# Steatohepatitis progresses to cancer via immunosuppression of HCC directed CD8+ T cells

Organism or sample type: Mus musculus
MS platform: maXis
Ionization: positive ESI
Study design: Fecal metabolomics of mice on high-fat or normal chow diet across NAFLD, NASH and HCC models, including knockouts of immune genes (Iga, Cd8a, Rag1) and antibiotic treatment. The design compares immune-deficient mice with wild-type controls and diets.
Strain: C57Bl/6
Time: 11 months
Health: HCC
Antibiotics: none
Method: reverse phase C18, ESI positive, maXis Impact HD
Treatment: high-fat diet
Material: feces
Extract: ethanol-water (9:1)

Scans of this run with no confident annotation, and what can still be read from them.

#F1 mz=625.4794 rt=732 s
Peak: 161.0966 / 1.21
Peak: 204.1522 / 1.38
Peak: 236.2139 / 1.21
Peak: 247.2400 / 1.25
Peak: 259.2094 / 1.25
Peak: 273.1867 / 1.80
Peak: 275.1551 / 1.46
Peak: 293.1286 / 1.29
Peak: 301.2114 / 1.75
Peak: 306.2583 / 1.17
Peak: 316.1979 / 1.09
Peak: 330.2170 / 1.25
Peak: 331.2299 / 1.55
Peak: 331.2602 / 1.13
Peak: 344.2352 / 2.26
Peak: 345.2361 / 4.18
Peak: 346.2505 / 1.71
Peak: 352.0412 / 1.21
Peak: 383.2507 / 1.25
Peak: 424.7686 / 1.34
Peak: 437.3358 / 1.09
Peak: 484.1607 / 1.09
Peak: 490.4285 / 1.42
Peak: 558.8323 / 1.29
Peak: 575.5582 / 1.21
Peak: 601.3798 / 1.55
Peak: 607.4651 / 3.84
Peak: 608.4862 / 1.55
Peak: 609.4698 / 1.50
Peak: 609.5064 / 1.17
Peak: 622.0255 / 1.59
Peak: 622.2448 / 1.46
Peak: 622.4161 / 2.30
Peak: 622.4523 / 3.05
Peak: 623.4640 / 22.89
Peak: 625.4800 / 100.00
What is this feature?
Composition C38H66NaO5+; not identified further. This ion alone may not settle the call.

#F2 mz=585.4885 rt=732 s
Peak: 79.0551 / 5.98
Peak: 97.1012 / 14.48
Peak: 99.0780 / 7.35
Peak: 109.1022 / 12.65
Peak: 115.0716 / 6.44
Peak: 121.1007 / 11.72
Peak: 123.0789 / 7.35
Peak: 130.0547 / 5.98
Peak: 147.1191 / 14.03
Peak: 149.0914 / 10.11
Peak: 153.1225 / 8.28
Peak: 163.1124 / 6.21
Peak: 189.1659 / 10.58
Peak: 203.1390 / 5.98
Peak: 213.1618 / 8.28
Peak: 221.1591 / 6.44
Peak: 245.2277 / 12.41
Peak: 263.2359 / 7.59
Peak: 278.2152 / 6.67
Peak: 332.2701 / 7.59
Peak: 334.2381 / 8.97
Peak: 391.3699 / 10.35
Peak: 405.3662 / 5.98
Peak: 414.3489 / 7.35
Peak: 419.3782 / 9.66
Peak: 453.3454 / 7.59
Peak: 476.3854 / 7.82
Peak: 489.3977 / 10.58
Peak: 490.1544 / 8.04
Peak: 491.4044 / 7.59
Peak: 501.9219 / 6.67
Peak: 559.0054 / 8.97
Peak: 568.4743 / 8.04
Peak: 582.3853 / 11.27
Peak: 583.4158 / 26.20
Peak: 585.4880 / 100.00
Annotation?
Tentative composition C38H65O4+. This scan alone may not settle the call.

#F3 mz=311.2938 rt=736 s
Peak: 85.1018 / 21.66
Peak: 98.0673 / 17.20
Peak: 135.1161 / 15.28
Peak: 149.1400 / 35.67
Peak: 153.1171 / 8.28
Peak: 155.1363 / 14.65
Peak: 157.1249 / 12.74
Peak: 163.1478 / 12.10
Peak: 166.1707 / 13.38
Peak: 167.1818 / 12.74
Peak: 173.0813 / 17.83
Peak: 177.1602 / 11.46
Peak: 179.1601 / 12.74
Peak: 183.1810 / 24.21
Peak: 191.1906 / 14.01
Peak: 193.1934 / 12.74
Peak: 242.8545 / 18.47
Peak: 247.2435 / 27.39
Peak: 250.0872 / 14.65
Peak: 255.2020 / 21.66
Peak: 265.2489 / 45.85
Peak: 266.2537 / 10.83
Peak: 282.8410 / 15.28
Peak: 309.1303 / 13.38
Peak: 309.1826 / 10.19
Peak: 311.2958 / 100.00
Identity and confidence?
Composition C20H39O2+; not identified further. This scan alone may not settle the call. Much of the strong signal is not assigned to this ion.

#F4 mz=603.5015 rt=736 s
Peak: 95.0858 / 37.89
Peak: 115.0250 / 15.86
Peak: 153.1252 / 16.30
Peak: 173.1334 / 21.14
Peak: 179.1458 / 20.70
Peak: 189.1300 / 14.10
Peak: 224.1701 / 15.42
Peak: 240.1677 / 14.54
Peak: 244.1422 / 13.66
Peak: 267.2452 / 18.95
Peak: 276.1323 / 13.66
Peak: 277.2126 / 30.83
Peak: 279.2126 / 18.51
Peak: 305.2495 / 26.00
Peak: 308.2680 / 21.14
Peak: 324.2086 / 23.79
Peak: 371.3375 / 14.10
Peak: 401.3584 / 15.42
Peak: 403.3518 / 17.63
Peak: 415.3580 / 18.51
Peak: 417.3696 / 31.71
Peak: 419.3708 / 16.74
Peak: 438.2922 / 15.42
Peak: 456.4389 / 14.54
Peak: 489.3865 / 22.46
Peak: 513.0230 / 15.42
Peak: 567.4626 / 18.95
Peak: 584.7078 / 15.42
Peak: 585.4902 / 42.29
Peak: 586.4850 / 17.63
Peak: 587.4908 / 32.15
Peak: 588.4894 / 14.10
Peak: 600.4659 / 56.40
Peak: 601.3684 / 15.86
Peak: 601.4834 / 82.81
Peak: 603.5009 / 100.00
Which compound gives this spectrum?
Precursor loses H2O to 585.4902. By mass alone: 95.0858 C7H11+. Formula: undetermined. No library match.

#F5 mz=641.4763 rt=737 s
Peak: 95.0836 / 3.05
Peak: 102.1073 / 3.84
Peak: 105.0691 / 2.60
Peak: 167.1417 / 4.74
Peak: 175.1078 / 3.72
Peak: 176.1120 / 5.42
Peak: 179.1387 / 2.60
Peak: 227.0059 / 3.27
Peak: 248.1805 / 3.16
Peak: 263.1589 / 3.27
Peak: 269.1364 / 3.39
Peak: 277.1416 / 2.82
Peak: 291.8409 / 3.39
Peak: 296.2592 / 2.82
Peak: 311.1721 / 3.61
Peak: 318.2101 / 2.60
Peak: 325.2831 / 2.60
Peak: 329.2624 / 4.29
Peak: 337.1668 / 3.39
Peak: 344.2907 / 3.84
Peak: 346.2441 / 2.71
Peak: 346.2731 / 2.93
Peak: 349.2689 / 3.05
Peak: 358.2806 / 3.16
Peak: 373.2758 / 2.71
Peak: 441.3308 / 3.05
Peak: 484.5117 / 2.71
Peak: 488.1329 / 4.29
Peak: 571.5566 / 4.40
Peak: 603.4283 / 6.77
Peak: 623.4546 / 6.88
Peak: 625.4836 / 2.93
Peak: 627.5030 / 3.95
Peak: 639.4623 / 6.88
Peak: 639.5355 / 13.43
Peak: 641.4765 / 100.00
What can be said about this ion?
Tentative composition C40H65O6+. This scan alone may not settle the call.

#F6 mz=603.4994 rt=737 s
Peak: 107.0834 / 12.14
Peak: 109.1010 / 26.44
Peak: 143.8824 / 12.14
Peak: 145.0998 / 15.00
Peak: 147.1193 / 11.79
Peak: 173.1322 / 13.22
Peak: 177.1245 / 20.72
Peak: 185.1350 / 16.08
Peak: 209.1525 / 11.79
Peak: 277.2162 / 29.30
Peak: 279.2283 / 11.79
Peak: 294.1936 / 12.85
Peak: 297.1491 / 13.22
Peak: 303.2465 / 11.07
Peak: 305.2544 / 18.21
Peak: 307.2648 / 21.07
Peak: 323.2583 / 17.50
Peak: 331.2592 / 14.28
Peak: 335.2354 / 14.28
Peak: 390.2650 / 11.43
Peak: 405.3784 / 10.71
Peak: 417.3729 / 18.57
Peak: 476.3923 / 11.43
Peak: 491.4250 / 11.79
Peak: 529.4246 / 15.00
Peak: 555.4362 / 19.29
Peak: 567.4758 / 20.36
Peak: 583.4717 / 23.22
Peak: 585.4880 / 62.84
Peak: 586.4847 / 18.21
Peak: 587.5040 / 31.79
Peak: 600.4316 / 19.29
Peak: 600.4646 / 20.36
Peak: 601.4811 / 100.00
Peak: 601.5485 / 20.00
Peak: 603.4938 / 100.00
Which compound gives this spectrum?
Precursor loses H2O to 585.4880. Tentative formulas, best first: C38H67O5+ (score 0.80, explains 56%). If right, neutral C38H66O5, [M+H]+. Under C38H67O5+: fragments: 585.4880 C38H65O4+, 567.4758 C38H63O3+, 529.4246 C34H57O4+, 491.4250 C35H55O+, 417.3729 C28H49O2+, 323.2583 C20H35O3+, 277.2162 C18H29O2+, 209.1525 C13H21O2+, 173.1322 C13H17+, 109.1010 C8H13+. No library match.

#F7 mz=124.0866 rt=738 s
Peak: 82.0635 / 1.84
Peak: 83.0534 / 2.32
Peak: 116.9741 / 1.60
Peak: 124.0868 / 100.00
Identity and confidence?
Composition C6H10N3+; not identified further. This scan alone may not settle the call.

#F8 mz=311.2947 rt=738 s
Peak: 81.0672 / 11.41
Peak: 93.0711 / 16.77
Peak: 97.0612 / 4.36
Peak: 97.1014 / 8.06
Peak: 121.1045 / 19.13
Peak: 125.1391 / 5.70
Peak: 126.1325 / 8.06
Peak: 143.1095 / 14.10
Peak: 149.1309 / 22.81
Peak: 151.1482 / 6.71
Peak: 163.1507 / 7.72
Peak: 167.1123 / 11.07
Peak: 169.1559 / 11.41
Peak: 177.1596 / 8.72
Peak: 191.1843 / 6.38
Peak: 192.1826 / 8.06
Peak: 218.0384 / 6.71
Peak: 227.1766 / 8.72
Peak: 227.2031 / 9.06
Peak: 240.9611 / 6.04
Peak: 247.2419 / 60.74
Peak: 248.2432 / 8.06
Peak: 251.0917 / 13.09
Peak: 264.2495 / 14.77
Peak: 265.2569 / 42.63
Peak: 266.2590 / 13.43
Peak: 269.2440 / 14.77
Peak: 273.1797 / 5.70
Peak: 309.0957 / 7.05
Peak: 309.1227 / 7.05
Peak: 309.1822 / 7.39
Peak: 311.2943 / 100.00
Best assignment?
Tentatively the lipid FA 18:1 ethyl ester (C20H38O2, [M+H]+).

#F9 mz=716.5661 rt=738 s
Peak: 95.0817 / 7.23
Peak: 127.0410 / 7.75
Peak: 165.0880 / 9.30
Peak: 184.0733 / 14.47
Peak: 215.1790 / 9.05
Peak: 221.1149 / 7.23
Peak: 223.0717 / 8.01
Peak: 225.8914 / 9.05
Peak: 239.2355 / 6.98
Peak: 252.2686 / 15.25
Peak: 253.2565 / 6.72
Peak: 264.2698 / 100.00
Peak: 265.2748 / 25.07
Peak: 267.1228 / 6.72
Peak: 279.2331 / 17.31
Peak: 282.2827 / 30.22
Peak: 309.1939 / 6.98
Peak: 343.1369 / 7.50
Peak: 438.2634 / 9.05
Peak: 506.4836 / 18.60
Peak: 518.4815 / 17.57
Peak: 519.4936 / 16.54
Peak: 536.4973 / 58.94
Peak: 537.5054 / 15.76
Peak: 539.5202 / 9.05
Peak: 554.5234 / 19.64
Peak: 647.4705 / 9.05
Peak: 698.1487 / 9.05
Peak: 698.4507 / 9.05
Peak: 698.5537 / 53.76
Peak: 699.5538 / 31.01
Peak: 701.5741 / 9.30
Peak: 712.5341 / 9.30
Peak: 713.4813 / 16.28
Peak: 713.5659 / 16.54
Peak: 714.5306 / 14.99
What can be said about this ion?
Composition C40H78NO9+; not identified further.

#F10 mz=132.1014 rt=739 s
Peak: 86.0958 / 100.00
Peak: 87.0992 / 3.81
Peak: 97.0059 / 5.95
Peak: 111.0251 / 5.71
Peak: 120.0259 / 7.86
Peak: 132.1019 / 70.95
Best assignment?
[M+H]+ of C6H13NO2; a weak lead is Leucine, CC(C)CC(N)C(=O)O or something close to it. Likely class: Carboxylic acids and derivatives.
Ranked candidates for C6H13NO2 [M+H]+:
  Leucine, CC(C)CC(N)C(=O)O, p=0.64
  Isoleucine, CCC(C)C(N)C(=O)O, p=0.06
  none of these, p=0.30
Fragment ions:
  132.1019: precursor
  86.0958: C5H12N+ (CH2O2 lost)

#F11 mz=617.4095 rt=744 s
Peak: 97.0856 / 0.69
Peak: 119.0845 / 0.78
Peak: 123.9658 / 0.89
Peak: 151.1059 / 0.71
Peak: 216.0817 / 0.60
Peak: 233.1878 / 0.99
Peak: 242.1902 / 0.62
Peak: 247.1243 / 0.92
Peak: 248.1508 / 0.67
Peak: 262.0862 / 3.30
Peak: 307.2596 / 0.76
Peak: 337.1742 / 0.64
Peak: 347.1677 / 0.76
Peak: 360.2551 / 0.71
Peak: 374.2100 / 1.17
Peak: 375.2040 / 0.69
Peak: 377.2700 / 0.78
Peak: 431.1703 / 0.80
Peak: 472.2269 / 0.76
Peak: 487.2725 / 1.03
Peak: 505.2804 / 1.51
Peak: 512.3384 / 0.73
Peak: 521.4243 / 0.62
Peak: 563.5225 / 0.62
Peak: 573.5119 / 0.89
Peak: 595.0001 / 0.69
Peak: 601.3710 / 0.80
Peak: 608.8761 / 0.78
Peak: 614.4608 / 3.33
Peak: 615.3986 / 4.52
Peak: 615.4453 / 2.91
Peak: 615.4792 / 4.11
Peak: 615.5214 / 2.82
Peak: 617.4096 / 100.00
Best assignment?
Tentative composition C42H53N2O2+.

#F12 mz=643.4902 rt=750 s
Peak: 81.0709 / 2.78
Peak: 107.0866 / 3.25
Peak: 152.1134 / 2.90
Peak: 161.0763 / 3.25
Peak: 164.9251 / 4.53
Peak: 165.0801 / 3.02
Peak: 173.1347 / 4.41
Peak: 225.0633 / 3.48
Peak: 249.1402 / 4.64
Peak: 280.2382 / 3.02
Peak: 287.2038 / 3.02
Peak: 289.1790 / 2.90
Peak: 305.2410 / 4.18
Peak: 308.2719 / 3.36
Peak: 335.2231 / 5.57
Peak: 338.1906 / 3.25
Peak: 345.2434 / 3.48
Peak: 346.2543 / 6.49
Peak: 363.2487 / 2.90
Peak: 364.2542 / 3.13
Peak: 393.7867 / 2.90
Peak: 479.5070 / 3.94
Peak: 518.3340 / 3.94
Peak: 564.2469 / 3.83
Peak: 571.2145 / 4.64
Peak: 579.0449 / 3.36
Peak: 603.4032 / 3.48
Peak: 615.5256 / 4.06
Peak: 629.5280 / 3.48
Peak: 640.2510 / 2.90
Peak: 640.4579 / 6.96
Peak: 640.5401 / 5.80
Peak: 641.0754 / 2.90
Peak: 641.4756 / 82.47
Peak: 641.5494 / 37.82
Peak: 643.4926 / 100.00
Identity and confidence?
Tentative composition C38H68NaO6+.

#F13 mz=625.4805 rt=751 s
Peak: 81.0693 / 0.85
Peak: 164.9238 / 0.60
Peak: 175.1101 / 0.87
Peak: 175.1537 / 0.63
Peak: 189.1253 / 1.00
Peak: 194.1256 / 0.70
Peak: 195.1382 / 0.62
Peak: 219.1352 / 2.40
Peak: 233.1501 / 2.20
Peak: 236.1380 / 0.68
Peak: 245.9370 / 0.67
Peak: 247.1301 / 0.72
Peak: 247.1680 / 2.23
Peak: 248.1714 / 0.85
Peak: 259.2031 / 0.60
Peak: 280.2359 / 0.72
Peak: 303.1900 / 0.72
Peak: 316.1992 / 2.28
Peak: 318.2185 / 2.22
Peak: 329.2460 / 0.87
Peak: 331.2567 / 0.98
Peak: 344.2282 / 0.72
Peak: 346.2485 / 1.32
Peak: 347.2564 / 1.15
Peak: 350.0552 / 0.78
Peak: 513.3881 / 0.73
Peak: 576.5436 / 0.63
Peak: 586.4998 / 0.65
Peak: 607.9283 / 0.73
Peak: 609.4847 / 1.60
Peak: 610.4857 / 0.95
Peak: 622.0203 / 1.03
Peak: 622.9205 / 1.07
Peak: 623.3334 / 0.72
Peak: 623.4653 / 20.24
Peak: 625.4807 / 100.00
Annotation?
Composition C38H66NaO5+; not identified further. This ion alone may not settle the call.

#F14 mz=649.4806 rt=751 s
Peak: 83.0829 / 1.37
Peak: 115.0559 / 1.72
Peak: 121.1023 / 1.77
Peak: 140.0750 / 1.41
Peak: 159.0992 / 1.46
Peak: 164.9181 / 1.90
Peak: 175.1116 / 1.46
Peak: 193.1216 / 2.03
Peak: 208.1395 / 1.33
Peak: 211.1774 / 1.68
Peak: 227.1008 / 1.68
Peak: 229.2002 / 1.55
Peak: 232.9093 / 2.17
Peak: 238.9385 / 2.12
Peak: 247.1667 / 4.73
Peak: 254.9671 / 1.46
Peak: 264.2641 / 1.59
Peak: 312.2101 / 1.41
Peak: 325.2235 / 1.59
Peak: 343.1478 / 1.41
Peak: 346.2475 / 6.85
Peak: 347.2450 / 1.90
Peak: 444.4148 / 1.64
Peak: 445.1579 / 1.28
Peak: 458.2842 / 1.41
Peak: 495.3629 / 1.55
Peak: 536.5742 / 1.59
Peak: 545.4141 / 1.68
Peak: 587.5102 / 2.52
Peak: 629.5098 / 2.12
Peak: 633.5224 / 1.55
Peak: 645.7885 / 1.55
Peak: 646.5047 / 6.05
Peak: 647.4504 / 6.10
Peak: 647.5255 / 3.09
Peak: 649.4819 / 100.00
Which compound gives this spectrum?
Tentative composition C40H66NaO5+. This ion alone may not settle the call.

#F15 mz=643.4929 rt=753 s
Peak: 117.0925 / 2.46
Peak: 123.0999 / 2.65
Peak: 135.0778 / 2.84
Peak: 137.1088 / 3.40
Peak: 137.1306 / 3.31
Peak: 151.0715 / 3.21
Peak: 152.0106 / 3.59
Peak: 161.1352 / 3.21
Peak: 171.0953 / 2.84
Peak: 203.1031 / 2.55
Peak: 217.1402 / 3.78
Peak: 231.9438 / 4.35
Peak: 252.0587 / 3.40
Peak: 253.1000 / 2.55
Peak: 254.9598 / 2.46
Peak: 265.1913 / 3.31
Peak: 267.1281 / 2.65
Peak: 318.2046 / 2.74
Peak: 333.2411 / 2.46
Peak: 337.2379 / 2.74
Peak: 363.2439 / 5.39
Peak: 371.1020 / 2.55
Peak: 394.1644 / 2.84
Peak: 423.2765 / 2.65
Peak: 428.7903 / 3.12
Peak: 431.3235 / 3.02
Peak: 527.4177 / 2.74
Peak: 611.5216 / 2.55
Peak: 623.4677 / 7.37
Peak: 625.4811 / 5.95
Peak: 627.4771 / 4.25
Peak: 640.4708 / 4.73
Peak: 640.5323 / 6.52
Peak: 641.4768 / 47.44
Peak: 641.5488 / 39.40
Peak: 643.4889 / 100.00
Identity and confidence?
Tentative composition C40H67O6+.

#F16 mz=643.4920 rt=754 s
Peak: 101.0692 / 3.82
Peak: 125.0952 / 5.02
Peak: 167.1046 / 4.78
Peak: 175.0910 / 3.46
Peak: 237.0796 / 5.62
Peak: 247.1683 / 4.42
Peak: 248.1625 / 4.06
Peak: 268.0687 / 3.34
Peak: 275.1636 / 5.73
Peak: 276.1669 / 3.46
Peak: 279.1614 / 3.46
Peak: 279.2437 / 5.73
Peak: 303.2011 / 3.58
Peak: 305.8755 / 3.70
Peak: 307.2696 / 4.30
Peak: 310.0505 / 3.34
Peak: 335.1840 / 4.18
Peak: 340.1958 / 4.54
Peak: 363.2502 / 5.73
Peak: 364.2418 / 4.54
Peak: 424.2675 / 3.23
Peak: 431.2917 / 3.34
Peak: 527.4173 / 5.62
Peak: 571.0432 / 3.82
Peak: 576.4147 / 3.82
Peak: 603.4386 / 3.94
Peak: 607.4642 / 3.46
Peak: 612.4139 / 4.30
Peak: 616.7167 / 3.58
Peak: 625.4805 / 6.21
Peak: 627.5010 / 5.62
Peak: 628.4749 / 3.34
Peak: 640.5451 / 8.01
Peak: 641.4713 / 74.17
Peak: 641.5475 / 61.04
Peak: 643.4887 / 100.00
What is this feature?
Tentative composition C38H68NaO6+. This scan alone may not settle the call.
